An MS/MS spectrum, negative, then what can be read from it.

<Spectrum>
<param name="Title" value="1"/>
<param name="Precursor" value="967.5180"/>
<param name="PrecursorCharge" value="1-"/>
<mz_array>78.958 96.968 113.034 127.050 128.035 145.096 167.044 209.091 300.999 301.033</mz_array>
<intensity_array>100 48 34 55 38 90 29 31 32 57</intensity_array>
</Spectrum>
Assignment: No formula scored well. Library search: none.

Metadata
Source given for the study: Rattus norvegicus
MS platform: Thermo Q Exactive HF-X Orbitrap
Method: negative ion mode, reversed phase HSS T3
Sample metadata: chromatography: Reversed phase; ACQUITY UPLC HSS T3 (100 x 2.1mm,1.8um); material: Rat H9C2 cell line
Project: The metabolic effects of succinylation and desuccinylation of HADHB at lysine 292
